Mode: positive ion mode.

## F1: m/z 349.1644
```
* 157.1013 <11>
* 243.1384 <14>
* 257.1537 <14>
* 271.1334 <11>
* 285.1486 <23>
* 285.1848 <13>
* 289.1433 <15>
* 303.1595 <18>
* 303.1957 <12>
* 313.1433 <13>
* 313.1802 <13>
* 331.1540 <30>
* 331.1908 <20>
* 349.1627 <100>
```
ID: Losses from the precursor: H2O to 331.1540, CH2O2 to 303.1595, C2H4O2 to 289.1433, CH2O2 + H2O to 285.1486. By mass alone: 157.1013 C12H13+. Formula: undetermined. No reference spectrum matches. It comes off at 7.2 min.

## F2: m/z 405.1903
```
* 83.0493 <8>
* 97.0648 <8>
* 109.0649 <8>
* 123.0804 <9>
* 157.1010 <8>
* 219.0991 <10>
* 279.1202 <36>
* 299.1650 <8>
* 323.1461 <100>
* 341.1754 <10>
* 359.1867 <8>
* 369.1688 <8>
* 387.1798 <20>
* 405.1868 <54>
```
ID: The ion is C22H29O7+. A better scan would help confirm this. It comes off at 7.2 min.

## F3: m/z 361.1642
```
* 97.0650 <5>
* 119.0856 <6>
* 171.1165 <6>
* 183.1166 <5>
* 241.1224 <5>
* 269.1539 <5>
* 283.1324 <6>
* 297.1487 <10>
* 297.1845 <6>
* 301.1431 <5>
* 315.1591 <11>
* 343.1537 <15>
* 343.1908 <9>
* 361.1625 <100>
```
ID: Losses from the precursor: H2O to 343.1537, CH2O2 to 315.1591, C2H4O2 to 301.1431, CH2O2 + H2O to 297.1487. Ranked ion formulas (unconfirmed): C20H25O6+ (85% of fragment height). Top candidate: [M+H]+ of C20H24O6. Under C20H25O6+: assigned ions: 343.1537 C20H23O5+, 315.1591 C19H23O4+, 301.1431 C18H21O4+, 297.1487 C19H21O3+, 283.1324 C18H19O3+, 269.1539 C18H21O2+, 241.1224 C16H17O2+, 183.1166 C14H15+, 171.1165 C13H15+, 119.0856 C9H11+, 97.0650 C6H9O+. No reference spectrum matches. It comes off at 7.3 min.

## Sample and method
Source given for the study: environmental samples
Mass spectrometer: Q Exactive
Extract: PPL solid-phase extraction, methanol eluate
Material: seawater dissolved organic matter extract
Setting: dark incubation experiment
Dataset: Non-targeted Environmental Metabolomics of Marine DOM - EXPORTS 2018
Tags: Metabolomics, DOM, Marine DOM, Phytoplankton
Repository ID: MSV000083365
